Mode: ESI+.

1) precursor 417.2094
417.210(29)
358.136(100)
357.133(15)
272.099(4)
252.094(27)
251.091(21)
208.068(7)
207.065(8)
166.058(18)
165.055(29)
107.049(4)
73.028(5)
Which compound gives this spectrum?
Precursor loses C3H9N to 358.136. Fragments with one fitting formula: 73.028 C3H5O2+. No formula scored well. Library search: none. tR 634 s.

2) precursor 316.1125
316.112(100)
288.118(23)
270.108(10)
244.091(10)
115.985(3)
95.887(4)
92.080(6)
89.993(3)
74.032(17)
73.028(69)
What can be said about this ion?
Precursor loses CO to 288.118, CH2O2 to 270.108. Fragments with one fitting formula: 73.028 C3H5O2+. No formula scored well. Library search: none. tR 638 s.

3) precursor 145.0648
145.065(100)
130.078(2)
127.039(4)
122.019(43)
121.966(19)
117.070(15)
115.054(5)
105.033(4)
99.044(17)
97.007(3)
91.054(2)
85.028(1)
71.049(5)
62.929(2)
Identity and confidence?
Precursor loses CO to 117.070, CH2O to 115.054. Fragments: 117.070 C9H9+, 115.054 C9H7+. Ion formula probably C10H9O+. tR 647 s.

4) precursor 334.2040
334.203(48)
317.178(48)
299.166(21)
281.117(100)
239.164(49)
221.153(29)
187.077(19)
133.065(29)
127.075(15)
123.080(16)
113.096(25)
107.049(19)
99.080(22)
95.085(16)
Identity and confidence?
Precursor loses NH3 to 317.178, H2O + NH3 to 299.166. Fragments with one fitting formula: 127.075 C7H11O2+, 123.080 C8H11O+, 113.096 C7H13O+, 107.049 C7H7O+, 99.080 C6H11O+, 95.085 C7H11+. No formula scored well. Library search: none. tR 646 s.

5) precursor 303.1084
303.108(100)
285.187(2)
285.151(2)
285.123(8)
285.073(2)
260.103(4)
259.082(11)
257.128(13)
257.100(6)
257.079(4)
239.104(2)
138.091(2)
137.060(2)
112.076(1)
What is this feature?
Precursor loses HNCO to 260.103. Fragments with one fitting formula: 138.091 C8H12NO+, 137.060 C8H9O2+, 112.076 C6H10NO+. No formula scored well. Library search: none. tR 628 s.

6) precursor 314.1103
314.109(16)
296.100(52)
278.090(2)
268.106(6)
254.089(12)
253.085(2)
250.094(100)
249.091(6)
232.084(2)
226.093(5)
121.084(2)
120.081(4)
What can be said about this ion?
Precursor loses H2O to 296.100, C2H4O2 to 254.089, CH2O2 + H2O to 250.094. Ion formula probably C18H17O5+. What was isolated is the M+1 isotope of that ion. tR 653 s.

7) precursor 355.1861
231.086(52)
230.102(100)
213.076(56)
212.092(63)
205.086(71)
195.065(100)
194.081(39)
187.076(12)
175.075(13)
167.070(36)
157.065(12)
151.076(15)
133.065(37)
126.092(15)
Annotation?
Ion formula probably C17H27N2O6+. Estimated probability 0.70. tR 635 s.

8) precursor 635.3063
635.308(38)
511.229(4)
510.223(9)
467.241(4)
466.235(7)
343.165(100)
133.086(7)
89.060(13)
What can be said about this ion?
Ion formula probably C34H43N4O8+. The call may need more than this one scan. Estimated probability 0.63. tR 640 s.

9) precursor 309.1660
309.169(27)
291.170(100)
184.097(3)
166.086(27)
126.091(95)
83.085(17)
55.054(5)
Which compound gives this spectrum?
Fragments with one fitting formula: 126.091 C7H12NO+, 83.085 C6H11+. No formula scored well. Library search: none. tR 649 s.

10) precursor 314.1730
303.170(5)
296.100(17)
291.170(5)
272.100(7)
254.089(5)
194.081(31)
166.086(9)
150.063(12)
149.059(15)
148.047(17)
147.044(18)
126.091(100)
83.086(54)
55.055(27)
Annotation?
Fragments with one fitting formula: 166.086 C9H12NO2+, 126.091 C7H12NO+, 83.086 C6H11+, 55.055 C4H7+. No formula scored well. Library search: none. tR 642 s.

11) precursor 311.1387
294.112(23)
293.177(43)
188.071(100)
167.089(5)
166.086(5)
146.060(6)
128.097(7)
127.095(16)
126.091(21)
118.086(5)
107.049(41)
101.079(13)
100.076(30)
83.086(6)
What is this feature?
Precursor loses NH3 to 294.112. Fragments: 188.071 C11H10NO2+, 107.049 C7H7O+, 100.076 C5H10NO+. C18H19N2O3+; most likely C18H18N2O3 as [M+H]+. No structure assigned. Estimated probability 0.89. tR 628 s.

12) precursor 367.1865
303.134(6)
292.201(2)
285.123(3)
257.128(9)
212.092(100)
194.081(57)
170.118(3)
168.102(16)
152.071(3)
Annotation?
Ion formula probably C18H27N2O6+. Estimated probability 0.51. tR 638 s.

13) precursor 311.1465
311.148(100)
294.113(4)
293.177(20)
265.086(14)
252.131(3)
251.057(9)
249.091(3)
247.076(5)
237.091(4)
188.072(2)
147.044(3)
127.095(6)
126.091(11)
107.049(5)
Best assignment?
Fragments with one fitting formula: 126.091 C7H12NO+, 107.049 C7H7O+. No formula scored well. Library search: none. tR 650 s.

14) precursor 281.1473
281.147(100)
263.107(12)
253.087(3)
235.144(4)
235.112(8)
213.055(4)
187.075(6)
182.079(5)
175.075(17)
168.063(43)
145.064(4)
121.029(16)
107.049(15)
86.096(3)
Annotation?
Ion formula probably C12H22N2NaO4+. Estimated probability 0.67. tR 628 s.
Possible structures for C12H22N2O4 [M+Na]+ (probability): CC(C)C(COC(=O)C(NC=O)C(C)C)NC=O 10%; not listed 90%

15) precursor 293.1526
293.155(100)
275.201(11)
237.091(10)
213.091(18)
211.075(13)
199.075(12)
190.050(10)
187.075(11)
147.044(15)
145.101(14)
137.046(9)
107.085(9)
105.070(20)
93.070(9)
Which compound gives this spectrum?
Precursor loses C4H8 to 237.091. Main product ions: 213.091 C14H13O2+, 147.044 C9H7O2+, 105.070 C8H9+. Ion formula probably C20H21O2+. Estimated probability 0.89. tR 645 s.

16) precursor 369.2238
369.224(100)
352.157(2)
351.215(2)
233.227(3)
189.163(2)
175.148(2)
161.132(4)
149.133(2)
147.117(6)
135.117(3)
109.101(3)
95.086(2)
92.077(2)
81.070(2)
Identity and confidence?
Ion formula probably C16H29N6O4+. The call may need more than this one scan. Estimated probability 0.74. tR 647 s.
Possible structures for C16H28N6O4 [M+H]+ (probability): H-arg-pro-pro-oh sulfate salt, NC(N)=NCCCC(N)C(=O)N1CCCC1C(=O)N1CCCC1C(=O)O 47%; not listed 53%

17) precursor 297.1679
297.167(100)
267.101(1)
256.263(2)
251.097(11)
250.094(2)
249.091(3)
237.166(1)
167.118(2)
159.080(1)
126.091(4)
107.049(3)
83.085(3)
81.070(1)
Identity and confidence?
Fragments with one fitting formula: 167.118 C9H15N2O+, 126.091 C7H12NO+, 107.049 C7H7O+, 83.085 C6H11+, 81.070 C6H9+. No formula scored well. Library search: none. tR 652 s.

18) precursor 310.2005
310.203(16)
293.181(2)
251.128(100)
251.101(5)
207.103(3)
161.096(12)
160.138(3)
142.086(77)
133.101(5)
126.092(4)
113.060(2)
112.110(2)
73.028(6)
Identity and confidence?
Precursor loses C3H9N to 251.128. Fragment formulas: 251.128 C14H19O4+, 161.096 C11H13O+, 142.086 C7H12NO2+. Ion formula probably C17H28NO4+. Estimated probability 0.81. tR 642 s.

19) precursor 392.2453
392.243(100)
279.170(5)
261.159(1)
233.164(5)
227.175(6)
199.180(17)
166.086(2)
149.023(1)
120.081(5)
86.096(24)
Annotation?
Fragments with one fitting formula: 120.081 C8H10N+, 86.096 C5H12N+. Ranked ion formulas (unconfirmed): C22H35ClN3O+ 0.09. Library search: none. tR 647 s.

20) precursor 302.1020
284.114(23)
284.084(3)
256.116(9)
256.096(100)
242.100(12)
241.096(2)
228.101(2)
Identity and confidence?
Precursor loses CH2O2 to 256.096. Ion formula C16H16NO5+; adduct and structure open. tR 642 s.

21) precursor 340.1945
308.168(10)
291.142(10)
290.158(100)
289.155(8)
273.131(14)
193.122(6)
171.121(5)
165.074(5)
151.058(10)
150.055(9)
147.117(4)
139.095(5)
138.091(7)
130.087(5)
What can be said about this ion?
Ion formula probably C17H27N2O5+. What was isolated is the M+1 isotope of that ion. tR 639 s.

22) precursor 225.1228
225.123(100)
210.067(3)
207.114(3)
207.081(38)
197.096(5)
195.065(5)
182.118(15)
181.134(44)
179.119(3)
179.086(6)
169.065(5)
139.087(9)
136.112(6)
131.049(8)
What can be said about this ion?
Precursor loses HNCO to 182.118, CO2 to 181.134. Ion formula probably C11H17N2O3+. The call may need more than this one scan. Estimated probability 0.67. tR 650 s.

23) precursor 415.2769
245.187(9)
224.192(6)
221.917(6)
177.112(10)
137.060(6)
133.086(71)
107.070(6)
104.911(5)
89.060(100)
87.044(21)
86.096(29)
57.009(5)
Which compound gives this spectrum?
Fragments with one fitting formula: 137.060 C8H9O2+, 133.086 C6H13O3+, 107.070 C4H11O3+, 89.060 C4H9O2+, 87.044 C4H7O2+, 86.096 C5H12N+. No formula scored well. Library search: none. tR 635 s.

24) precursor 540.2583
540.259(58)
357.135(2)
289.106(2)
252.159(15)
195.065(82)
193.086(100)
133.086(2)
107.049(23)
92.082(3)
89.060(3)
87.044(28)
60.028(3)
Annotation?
Ranked ion formulas (unconfirmed): C30H38NO8+ 0.78. Under C30H38NO8+: fragment formulas: 195.065 C10H11O4+, 193.086 C11H13O3+, 107.049 C7H7O+, 87.044 C4H7O2+. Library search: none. tR 625 s.

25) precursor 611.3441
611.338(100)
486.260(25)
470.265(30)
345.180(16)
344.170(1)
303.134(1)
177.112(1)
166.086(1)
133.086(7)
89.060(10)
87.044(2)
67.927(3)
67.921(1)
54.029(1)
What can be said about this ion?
Fragments with one fitting formula: 133.086 C6H13O3+, 89.060 C4H9O2+, 87.044 C4H7O2+. No formula scored well. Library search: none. tR 636 s.

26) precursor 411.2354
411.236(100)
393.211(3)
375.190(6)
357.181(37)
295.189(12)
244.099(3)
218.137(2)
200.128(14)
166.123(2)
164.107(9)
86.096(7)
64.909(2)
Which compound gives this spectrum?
Fragments with one fitting formula: 166.123 C10H16NO+, 164.107 C10H14NO+, 86.096 C5H12N+. No formula scored well. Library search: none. tR 631 s.

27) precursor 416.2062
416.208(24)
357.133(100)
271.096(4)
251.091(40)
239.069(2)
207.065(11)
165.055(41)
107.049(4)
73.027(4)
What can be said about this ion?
Precursor loses C3H9N to 357.133. Ion formula probably C23H30NO6+. Estimated probability 0.55. tR 637 s.

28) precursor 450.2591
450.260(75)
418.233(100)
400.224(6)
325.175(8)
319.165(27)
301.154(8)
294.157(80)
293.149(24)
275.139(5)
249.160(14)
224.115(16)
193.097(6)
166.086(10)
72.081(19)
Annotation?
Precursor loses CH4O to 418.233. Ion formula probably C23H36N3O6+. Estimated probability 0.79. tR 631 s.

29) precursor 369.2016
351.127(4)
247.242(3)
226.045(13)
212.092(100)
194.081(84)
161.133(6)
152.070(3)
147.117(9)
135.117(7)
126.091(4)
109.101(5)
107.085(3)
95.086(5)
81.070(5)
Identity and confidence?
Fragments with one fitting formula: 161.133 C12H17+, 147.117 C11H15+, 135.117 C10H15+, 109.101 C8H13+. Ranked ion formulas (unconfirmed): C18H29N2O6+ 0.48. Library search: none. tR 624 s.

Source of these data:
Organism: Homo sapiens
Run details: method: LC-MS/MS positive, data-dependent MS2 setting IE1; material: stool; extract: lyophilized; treatment: omnivore diet
Title: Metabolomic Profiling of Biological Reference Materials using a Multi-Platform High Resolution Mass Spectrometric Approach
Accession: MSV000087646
